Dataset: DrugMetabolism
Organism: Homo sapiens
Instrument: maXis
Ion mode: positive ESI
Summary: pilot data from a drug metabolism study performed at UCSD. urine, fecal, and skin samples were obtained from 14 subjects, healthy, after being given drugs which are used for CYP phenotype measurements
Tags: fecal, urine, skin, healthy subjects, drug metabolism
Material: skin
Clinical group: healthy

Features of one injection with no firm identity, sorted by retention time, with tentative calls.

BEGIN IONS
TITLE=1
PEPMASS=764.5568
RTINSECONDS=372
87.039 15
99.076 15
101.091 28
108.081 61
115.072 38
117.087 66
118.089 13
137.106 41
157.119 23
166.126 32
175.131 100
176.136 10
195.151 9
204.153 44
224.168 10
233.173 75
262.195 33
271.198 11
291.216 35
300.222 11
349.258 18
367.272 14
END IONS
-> Best ion formula, uncertain: C42H79NNaO9+. Another ion of the same compound would help confirm this.

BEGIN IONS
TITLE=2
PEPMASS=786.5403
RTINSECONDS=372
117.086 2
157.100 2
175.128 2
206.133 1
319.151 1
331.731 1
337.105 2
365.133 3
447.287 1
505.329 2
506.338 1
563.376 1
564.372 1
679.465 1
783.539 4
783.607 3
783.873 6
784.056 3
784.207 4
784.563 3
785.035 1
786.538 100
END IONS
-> Best ion formula, uncertain: C46H77NO7P+. Another ion of the same compound would help confirm this.

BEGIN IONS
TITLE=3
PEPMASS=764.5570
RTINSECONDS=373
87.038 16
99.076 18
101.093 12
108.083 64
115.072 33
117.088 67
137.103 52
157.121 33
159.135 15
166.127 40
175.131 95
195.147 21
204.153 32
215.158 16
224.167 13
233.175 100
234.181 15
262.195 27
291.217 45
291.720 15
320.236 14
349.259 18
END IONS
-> Best ion formula, uncertain: C42H79NNaO9+. Another ion of the same compound would help confirm this.

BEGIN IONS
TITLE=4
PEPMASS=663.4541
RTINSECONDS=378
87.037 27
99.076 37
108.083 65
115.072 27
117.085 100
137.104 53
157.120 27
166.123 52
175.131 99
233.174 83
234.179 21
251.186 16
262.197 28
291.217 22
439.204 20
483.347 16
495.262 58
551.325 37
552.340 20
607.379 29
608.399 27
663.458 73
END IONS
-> The ion is C42H64O4P+. A better scan would help confirm this. Some main peaks are unassigned, so the spectrum may be mixed.

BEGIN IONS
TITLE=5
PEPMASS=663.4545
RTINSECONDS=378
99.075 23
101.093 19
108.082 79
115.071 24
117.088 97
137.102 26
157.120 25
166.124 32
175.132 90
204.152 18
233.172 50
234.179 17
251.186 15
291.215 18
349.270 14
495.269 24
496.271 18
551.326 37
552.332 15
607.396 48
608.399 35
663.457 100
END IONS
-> The ion is C42H64O4P+. A better scan would help confirm this. Some main peaks are unassigned, so the spectrum may be mixed.

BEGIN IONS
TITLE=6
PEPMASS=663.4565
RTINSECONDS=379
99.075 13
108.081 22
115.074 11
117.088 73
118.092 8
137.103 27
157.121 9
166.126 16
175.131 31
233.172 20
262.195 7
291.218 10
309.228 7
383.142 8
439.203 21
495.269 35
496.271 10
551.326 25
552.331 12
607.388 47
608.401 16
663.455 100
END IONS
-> Best ion formula, uncertain: C42H64O4P+. A better scan would help confirm this.

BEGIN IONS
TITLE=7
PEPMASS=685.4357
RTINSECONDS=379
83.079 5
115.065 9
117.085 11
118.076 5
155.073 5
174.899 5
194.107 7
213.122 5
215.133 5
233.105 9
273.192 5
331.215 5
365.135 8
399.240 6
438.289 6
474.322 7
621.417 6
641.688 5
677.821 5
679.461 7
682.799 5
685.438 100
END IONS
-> Likely formula C42H63O4P ([M+Na]+, ion C42H63NaO4P+). Another ion of the same compound would help confirm this.

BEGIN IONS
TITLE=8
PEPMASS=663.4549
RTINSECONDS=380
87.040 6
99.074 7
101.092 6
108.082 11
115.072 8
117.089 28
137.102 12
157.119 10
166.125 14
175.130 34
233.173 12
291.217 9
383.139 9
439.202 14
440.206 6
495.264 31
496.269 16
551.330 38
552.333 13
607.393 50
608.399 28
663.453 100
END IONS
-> [M+H]+ of C42H63O4P; best candidate, uncertain: Tris(2,4-di-tert-butylphenyl)phosphate, CC(C)(C)c1ccc(OP(=O)(Oc2ccc(C(C)(C)C)cc2C(C)(C)C)Oc2ccc(C(C)(C)C)cc2C(C)(C)C)c(C(C)(C)C)c1. Likely class: Organic phosphoric acids and derivatives.
Peak assignments: m/z 383.139 C22H24O4P+; m/z 439.202 C26H32O4P+; m/z 495.264 C30H40O4P+; m/z 551.330 C34H48O4P+; m/z 607.393 C38H56O4P+ (C4H8 lost); m/z 663.453 precursor
Chance of each structure for C42H63O4P [M+H]+: Tris(2,4-di-tert-butylphenyl)phosphate, CC(C)(C)c1ccc(OP(=O)(Oc2ccc(C(C)(C)C)cc2C(C)(C)C)Oc2ccc(C(C)(C)C)cc2C(C)(C)C)c(C(C)(C)C)c1: 0.52; tris(2,6-ditert-butylphenyl) phosphate, CC(C)(C)c1cccc(C(C)(C)C)c1OP(=O)(Oc1c(C(C)(C)C)cccc1C(C)(C)C)Oc1c(C(C)(C)C)cccc1C(C)(C)C: 0.06; other: 0.42

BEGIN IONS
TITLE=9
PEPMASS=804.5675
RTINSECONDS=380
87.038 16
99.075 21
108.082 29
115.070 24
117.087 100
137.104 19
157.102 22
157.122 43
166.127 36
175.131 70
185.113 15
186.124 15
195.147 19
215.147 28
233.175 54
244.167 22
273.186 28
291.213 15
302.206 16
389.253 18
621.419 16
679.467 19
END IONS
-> Best ion formula, uncertain: C45H79N3O7P+. Another ion of the same compound would help confirm this.
Peak assignments: m/z 157.102 C12H13+; m/z 157.122 C9H17O2+; m/z 175.131 C9H19O3+; m/z 186.124 C8H16N3O2+; m/z 195.147 C11H19N2O+; m/z 244.167 C16H22NO+; m/z 273.186 C18H25O2+; m/z 302.206 C14H28N3O4+; m/z 621.419 C36H62O6P+; m/z 679.467 C39H68O7P+

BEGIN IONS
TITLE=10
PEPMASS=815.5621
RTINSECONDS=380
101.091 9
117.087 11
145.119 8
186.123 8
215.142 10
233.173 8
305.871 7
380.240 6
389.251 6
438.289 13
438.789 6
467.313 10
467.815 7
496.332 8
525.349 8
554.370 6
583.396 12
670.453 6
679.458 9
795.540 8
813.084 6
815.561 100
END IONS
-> Best ion formula, uncertain: C46H81NaO8P+. Another ion of the same compound would help confirm this.

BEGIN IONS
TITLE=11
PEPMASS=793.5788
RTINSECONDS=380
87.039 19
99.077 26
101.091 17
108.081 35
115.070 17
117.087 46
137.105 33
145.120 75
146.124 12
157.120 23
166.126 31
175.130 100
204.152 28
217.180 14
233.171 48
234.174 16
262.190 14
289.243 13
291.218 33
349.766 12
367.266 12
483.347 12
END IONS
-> Best ion formula, uncertain: C44H83NaO8P+. Another ion of the same compound would help confirm this.

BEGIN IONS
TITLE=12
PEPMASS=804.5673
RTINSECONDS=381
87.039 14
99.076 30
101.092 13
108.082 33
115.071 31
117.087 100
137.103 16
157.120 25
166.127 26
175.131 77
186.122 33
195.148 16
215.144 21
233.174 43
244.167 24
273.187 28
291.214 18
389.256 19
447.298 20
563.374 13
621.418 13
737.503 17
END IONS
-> Best ion formula, uncertain: C45H79N3O7P+. Another ion of the same compound would help confirm this.
Peak assignments: m/z 186.122 C8H16N3O2+; m/z 195.148 C11H19N2O+; m/z 215.144 C15H19O+; m/z 233.174 C12H25O4+; m/z 563.374 C28H56N2O7P+; m/z 737.503 C44H70N2O5P+ (CH9NO2 lost)

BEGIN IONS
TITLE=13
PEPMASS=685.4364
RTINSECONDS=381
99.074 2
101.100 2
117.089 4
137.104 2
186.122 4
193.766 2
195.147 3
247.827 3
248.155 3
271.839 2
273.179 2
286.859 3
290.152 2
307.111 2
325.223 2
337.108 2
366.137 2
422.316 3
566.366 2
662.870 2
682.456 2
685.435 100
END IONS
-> The ion is C42H63NaO4P+. Another ion of the same compound would help confirm this.

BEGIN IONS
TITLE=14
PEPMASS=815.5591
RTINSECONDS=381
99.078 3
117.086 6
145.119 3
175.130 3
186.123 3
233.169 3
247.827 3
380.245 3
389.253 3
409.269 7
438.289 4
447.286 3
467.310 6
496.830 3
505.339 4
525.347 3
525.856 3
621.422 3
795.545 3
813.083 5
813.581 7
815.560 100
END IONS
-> Best ion formula, uncertain: C46H81NaO8P+. Another ion of the same compound would help confirm this.

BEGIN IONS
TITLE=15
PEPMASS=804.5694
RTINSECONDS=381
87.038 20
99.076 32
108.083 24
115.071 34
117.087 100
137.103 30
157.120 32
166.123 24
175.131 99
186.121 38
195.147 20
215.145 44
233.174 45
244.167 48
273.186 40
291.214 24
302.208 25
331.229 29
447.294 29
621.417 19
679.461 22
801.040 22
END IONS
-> Best ion formula, uncertain: C45H79N3O7P+. Another ion of the same compound would help confirm this.
Peak assignments: m/z 166.123 C10H16NO+; m/z 175.131 C9H19O3+; m/z 195.147 C11H19N2O+; m/z 233.174 C12H25O4+; m/z 244.167 C16H22NO+; m/z 273.186 C18H25O2+; m/z 447.294 C22H44N2O5P+; m/z 679.461 C39H68O7P+

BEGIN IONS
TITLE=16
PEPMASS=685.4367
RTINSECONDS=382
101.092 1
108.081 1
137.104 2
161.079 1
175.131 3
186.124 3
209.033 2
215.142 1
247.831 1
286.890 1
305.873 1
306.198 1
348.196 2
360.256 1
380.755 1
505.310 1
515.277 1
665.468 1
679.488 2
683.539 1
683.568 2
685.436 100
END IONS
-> The ion is C42H63NaO4P+. Another ion of the same compound would help confirm this.

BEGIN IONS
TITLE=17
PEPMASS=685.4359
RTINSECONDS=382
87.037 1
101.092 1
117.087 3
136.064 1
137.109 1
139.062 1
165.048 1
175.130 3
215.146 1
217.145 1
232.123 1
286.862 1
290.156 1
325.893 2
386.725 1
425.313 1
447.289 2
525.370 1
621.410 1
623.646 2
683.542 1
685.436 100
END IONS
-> The ion is C42H63NaO4P+. Another ion of the same compound would help confirm this.

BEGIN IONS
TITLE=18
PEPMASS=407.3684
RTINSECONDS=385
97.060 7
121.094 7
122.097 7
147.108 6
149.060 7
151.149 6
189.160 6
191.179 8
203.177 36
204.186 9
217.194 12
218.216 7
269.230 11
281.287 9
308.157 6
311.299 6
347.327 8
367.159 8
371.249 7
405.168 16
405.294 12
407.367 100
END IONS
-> The ion is C30H47+. A better scan would help confirm this.

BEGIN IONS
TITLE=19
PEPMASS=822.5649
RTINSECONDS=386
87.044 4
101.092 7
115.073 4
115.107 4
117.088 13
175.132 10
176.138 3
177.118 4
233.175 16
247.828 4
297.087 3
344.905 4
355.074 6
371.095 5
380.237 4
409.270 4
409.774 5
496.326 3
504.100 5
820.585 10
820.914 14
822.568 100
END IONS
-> Small ions: 87.044 C4H7O2+.

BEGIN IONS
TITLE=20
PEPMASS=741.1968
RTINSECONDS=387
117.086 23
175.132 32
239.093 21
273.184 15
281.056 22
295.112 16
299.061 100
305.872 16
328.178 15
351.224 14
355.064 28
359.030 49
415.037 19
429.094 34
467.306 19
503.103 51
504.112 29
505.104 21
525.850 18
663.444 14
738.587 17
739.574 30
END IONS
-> Reads as siloxane background ion. A better scan would help confirm this.

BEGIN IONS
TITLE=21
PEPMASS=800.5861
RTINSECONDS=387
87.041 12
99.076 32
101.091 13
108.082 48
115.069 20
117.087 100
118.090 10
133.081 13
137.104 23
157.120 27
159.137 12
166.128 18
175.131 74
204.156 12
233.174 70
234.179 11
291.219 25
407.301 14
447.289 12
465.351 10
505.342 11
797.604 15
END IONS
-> Small ions: 108.082 C7H10N+.

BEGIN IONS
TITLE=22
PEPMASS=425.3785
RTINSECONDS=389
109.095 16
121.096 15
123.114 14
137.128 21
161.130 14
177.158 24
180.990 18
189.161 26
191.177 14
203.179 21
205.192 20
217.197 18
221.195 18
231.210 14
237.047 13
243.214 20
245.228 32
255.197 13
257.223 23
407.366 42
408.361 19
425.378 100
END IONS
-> The ion is C30H49O+.
